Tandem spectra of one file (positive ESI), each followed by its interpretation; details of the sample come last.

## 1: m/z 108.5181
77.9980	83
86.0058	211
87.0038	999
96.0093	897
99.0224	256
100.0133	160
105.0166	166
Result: No confident formula. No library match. Eluted at 348 s.

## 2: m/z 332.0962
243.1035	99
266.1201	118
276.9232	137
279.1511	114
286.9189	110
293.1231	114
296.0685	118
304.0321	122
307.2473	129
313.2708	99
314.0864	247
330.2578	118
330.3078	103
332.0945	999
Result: Ion formula probably C11H19NNaO9+. This ion alone may not settle the call. Eluted at 465 s.

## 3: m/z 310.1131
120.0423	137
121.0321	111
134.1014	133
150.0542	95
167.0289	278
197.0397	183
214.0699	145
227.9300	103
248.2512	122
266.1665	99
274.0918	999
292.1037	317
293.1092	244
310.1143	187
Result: Tentatively N-acetylneuraminate, CC(=O)NC1C(O)CC(O)(C(=O)O)OC1C(O)C(O)CO or a related isomer (C11H19NO9, [M+H]+). (p = 0.58). Eluted at 484 s.
Possible structures for C11H19NO9 [M+H]+ (probability): 0.14 CC(=O)NC1C(O)CC2(OC1C(O)C(O)CO)OC2(O)O; 0.12 N-acetylneuraminate, CC(=O)NC1C(O)CC(O)(C(=O)O)OC1C(O)C(O)CO; 0.11 CC(=O)NC(C(O)C(O)CO)C1OC(O)(C(=O)O)CC1O; 0.05 Aceneuramic acid, CC(=O)NC(C(O)CC(=O)C(=O)O)C(O)C(O)C(O)CO; 0.04 CC(=O)NC1C(O)CC(O)(C(=O)O)OC(C(O)CO)C1O; 0.54 other
Peak formulas, by exact mass: 310.1143: precursor; 292.1037: C11H18NO8+ (loss of H2O); 274.0918: C11H16NO7+ (loss of 2 H2O); 214.0699: C9H12NO5+ (loss of C2H8O4); 150.0542: C8H8NO2+ (loss of C3H12O7)

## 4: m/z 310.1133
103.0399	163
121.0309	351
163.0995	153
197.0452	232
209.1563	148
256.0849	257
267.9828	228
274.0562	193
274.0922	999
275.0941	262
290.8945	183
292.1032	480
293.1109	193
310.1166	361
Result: The ion is C11H20NO9+. Eluted at 515 s.

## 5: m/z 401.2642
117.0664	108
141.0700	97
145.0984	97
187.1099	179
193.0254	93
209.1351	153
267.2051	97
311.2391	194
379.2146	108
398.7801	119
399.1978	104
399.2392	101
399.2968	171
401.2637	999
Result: Ion formula probably C23H38NaO4+. This scan alone may not settle the call. Eluted at 538 s.

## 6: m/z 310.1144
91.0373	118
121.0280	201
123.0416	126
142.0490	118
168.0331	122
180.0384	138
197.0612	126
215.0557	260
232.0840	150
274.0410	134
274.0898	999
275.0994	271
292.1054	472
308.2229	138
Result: C11H20NO9+; most likely C11H19NO9 as [M+H]+. No structure assigned. (p = 0.89). Eluted at 548 s.
Possible structures for C11H19NO9 [M+H]+ (probability): 0.34 Aceneuramic acid, CC(=O)NC(C(O)CC(=O)C(=O)O)C(O)C(O)C(O)CO; 0.12 CC(=O)NC(C(O)C(O)CO)C1OC(O)(C(=O)O)CC1O; 0.11 N-acetylneuraminate, CC(=O)NC1C(O)CC(O)(C(=O)O)OC1C(O)C(O)CO; 0.43 other
Peak formulas, by exact mass: 292.1054: C11H18NO8+ (loss of H2O); 274.0898: C11H16NO7+ (loss of 2 H2O); 232.0840: C9H14NO6+ (loss of C2H6O3); 215.0557: C9H11O6+ (loss of C2H9NO3); 142.0490: C6H8NO3+ (loss of C5H12O6); 121.0280: C7H5O2+ (loss of C4H15NO7); 91.0373: C3H7O3+

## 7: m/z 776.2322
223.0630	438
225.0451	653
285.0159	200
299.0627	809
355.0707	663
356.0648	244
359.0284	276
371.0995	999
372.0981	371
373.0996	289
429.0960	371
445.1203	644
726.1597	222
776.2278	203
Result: Likely siloxane background ion. This scan alone may not settle the call. (p = 0.93). Eluted at 764 s.

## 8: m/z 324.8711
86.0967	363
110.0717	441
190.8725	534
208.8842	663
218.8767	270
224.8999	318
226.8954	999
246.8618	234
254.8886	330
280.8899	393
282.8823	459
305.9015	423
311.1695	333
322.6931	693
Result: Losses from the precursor: H3PO4 to 226.8954. Low-mass fragments fit 86.0967 C5H12N+. Commonly read as 86.0967 (leucine or isoleucine immonium), though other structures fit. No confident formula. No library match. Eluted at 899 s.

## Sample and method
Organism or sample type: Mus musculus
Instrument: maXis
Strain: C57Bl/6
Antibiotics: ampicillin, vancomycin, neomycin, metronidazole
Treatment: high-fat diet
Method: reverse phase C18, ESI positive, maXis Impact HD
Health: NASH, obesity, HCC,CD8KO, ABX
Extract: ethanol-water (9:1)
Time: 11 months
Material: feces
Genotype: Cd8a knockout
Project: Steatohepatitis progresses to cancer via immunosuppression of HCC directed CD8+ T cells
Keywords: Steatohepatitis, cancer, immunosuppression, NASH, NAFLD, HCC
